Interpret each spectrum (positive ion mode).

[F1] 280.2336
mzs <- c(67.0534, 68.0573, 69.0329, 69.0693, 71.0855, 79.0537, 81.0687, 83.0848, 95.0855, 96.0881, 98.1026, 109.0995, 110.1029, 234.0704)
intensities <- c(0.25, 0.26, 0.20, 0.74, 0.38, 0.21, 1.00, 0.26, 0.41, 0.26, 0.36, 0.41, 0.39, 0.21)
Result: Low-mass fragments fit 83.0848 C6H11+, 79.0537 C6H7+, 71.0855 C5H11+, 69.0693 C5H9+. No confident formula. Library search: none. RT 12.1 min.

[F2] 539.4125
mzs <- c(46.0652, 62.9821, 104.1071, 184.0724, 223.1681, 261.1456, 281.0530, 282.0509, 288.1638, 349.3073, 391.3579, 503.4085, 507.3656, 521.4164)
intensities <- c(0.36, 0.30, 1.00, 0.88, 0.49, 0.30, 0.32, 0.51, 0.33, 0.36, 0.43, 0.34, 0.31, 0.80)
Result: Low-mass fragments fit 104.1071 C5H14NO+, 46.0652 C2H8N+. No confident formula. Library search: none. RT 12.0 min.

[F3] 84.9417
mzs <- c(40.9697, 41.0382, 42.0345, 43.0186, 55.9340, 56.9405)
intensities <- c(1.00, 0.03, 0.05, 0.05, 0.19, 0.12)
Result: Reads as inorganic or metal-containing ion. Estimated probability 0.80. RT 12.3 min.

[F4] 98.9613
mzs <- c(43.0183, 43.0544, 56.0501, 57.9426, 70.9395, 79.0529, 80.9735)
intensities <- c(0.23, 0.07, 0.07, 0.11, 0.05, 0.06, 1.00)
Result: Reads as inorganic or metal-containing ion. Estimated probability 0.80. RT 12.2 min.

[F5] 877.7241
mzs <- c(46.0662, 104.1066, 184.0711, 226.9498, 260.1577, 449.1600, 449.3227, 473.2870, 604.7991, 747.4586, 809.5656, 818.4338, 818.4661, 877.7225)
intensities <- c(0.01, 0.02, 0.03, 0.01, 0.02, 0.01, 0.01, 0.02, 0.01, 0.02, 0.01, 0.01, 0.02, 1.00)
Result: Low-mass fragments fit 104.1066 C5H14NO+, 46.0662 C2H8N+. No confident formula. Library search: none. RT 12.1 min.

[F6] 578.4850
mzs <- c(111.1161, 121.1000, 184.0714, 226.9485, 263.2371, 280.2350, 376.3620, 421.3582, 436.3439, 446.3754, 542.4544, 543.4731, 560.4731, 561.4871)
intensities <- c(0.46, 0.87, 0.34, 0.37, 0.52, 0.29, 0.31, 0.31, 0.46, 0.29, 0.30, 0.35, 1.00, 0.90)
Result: Precursor loses H2O to 560.4731. Low-mass fragments fit 111.1161 C8H15+. No confident formula. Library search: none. RT 12.2 min.

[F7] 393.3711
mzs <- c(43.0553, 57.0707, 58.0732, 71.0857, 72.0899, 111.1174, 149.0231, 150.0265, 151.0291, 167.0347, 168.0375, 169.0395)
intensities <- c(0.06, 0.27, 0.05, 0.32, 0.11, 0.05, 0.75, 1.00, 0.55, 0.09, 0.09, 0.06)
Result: Low-mass fragments fit 111.1174 C8H15+, 71.0857 C5H11+, 57.0707 C4H9+, 43.0553 C3H7+. No confident formula. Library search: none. RT 12.1 min.

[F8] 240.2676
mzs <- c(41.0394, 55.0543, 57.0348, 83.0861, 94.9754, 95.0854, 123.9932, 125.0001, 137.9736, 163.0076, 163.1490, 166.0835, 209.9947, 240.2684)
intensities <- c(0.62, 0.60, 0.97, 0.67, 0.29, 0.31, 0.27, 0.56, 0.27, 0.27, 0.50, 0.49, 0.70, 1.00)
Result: Low-mass fragments fit 83.0861 C6H11+, 55.0543 C4H7+, 41.0394 C3H5+. No confident formula. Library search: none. RT 12.0 min.

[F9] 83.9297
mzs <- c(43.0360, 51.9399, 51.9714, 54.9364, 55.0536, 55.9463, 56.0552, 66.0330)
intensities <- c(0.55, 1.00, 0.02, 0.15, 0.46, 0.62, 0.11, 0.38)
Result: Reads as inorganic or metal-containing ion. Estimated probability 0.80. RT 12.3 min.

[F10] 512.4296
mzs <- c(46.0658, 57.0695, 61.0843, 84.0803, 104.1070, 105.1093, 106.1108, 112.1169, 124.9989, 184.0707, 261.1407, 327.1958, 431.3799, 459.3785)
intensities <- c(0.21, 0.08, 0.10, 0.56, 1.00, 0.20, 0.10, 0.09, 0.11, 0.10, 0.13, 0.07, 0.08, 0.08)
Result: Low-mass fragments fit 104.1070 C5H14NO+, 84.0803 C5H10N+, 57.0695 C4H9+, 46.0658 C2H8N+. No confident formula. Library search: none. RT 12.0 min.

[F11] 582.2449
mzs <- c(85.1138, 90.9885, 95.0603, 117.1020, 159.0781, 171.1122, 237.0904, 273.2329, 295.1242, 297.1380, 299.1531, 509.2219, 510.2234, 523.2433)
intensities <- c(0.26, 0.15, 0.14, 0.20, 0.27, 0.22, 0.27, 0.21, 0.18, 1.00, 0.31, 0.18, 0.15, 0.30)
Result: Low-mass fragments fit 117.1020 C5H13N2O+, 95.0603 C5H7N2+. No confident formula. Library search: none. RT 12.1 min.

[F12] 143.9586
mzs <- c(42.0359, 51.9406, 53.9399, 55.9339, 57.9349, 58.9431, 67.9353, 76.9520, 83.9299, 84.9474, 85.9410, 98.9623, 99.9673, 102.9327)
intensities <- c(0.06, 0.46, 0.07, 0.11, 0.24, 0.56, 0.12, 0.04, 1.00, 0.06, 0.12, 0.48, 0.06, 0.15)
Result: Reads as inorganic or metal-containing ion. Estimated probability 0.80. RT 12.5 min.

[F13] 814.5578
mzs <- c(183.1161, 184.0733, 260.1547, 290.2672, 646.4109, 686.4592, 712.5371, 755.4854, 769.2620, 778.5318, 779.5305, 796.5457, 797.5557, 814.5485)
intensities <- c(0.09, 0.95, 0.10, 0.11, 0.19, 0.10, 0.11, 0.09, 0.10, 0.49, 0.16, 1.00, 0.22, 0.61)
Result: Precursor loses H2O to 796.5457, 2 H2O to 778.5318. No confident formula. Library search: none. RT 12.0 min.

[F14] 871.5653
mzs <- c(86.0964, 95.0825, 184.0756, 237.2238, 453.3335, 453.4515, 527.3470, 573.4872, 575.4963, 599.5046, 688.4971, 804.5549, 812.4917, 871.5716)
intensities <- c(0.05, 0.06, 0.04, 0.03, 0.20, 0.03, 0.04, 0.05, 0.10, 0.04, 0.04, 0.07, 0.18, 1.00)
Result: Precursor loses C3H9N to 812.4917. Tentatively the lipid PC 40:7;O (C48H82NO9P, [M+Na]+). The selected precursor is its M+1 isotope peak. Estimated probability 0.57. RT 12.6 min.

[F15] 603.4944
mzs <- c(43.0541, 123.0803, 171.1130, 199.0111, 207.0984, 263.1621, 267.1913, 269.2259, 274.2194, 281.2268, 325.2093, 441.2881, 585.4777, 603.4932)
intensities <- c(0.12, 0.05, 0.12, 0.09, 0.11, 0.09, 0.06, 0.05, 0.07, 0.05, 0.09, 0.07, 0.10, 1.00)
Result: Low-mass fragments fit 43.0541 C3H7+. Candidate ion formulas, none certain: C33H67N2O7+ (68% of fragment height). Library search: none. RT 12.5 min.

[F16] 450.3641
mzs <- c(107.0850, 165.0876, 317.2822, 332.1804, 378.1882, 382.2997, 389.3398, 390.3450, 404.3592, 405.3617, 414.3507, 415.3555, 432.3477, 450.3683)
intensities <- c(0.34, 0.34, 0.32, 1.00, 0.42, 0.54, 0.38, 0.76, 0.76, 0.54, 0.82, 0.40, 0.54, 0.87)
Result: Precursor loses CH2O2 to 404.3592, C5H8 to 382.2997. Low-mass fragments fit 107.0850 C8H11+. No confident formula. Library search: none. RT 12.0 min.

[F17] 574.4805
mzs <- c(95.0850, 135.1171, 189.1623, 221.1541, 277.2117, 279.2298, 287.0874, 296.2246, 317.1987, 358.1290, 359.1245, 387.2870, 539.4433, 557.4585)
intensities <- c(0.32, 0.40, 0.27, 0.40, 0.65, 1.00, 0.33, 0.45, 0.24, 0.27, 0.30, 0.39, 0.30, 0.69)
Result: Precursor loses H2O + NH3 to 539.4433. Low-mass fragments fit 135.1171 C10H15+, 95.0850 C7H11+. No confident formula. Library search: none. RT 12.7 min.

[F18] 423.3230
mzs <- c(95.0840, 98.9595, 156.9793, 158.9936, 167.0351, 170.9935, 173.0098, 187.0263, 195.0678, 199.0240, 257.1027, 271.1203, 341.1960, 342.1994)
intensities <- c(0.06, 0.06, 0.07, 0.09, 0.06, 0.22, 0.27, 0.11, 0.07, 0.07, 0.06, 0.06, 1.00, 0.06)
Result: Ion formula probably C27H44NaO2+. Another ion of the same compound would help confirm this. Much of the strong signal is not assigned to this ion. RT 12.3 min.

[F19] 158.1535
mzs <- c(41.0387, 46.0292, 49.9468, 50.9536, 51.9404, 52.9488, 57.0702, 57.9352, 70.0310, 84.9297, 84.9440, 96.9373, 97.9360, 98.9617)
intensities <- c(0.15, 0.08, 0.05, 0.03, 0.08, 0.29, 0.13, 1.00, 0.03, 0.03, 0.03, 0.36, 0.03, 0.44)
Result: Ion formula probably C9H20NO+. The call may need more than this one scan. Much of the strong signal is not assigned to this ion. RT 12.5 min.

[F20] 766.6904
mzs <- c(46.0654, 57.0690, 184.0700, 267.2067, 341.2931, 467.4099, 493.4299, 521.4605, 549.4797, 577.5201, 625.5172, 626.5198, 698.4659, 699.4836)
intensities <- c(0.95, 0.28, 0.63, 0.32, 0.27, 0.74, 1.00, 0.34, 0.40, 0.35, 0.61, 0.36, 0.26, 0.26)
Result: Low-mass fragments fit 57.0690 C4H9+, 46.0654 C2H8N+. No confident formula. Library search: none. RT 12.7 min.

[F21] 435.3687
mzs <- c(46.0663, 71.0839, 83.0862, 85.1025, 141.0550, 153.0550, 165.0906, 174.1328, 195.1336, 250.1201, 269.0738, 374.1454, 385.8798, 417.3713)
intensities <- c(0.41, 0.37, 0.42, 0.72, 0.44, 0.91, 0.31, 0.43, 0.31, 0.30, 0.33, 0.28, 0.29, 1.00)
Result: Low-mass fragments fit 153.0550 C8H9O3+, 141.0550 C7H9O3+, 83.0862 C6H11+, 46.0663 C2H8N+. No confident formula. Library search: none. RT 12.3 min.

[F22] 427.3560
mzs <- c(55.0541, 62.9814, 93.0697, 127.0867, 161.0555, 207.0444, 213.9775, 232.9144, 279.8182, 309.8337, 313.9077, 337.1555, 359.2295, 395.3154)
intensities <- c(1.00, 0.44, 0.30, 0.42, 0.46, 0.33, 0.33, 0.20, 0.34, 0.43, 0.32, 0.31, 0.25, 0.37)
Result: Low-mass fragments fit 93.0697 C7H9+, 55.0541 C4H7+. No confident formula. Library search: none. RT 12.7 min.

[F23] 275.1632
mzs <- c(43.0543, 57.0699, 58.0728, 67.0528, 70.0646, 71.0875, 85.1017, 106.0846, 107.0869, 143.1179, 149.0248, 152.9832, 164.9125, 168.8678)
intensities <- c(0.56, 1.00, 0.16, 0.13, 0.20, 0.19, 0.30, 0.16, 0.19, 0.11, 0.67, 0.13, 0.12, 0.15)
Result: Low-mass fragments fit 85.1017 C6H13+, 70.0646 C4H8N+, 57.0699 C4H9+, 43.0543 C3H7+. No confident formula. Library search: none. RT 12.6 min.

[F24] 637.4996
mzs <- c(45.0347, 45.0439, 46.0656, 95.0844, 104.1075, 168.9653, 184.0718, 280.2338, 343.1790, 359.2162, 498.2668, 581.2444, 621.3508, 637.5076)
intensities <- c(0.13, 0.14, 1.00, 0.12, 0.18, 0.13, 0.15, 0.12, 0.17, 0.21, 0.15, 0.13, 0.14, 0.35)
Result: Low-mass fragments fit 104.1075 C5H14NO+, 46.0656 C2H8N+. No confident formula. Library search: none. RT 12.0 min.

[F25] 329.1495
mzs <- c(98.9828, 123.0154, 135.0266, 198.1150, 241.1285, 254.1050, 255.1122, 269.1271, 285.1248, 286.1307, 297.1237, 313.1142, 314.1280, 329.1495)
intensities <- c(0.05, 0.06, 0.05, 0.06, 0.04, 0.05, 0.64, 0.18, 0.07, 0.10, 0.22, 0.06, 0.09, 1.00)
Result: Precursor loses CH4O to 297.1237, C2H4O2 to 269.1271. Likely formula C18H20N2O4 ([M+H]+, ion C18H21N2O4+). Estimated probability 0.82. RT 12.4 min.

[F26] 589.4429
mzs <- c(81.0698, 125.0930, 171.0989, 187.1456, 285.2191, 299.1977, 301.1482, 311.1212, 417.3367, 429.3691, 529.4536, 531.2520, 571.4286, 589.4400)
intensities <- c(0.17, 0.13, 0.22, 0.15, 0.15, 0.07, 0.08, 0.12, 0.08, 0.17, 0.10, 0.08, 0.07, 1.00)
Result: Precursor loses H2O to 571.4286. Low-mass fragments fit 81.0698 C6H9+. No confident formula. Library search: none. RT 12.5 min.

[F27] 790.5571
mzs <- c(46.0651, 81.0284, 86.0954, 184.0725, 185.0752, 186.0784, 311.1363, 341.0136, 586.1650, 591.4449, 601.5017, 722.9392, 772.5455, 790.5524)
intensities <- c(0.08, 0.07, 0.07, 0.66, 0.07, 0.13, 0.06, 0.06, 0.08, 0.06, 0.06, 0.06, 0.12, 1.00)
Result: Precursor loses H2O to 772.5455. Probably PC 34:2;O2, C42H80NO10P, as [M+H]+. Estimated probability 0.74. RT 12.3 min.

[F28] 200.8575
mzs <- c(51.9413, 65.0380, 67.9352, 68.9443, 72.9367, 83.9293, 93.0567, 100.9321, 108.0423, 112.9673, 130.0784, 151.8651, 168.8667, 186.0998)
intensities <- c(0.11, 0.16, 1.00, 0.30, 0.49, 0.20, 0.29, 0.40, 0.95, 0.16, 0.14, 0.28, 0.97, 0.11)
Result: Reads as inorganic or metal-containing ion. Estimated probability 0.80. RT 12.6 min.

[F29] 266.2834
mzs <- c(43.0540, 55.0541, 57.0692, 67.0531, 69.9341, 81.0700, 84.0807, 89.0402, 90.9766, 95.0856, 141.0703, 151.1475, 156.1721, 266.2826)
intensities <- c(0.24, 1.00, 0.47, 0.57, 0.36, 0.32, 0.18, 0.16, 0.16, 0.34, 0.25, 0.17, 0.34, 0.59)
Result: Likely formula C18H35N ([M+H]+, ion C18H36N+). Estimated probability 0.79. RT 12.1 min.

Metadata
Organism: Homo sapiens
MS platform: 6545 Q-TOF LC/MS
Study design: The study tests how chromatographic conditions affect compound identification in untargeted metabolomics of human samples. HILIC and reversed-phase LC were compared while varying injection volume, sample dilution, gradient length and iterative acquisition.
This injection: method: reversed-phase LC; dose: 5 uL injection
Study: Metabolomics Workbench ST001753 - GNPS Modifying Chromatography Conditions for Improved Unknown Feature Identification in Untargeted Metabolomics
Keywords: GNPS
MassIVE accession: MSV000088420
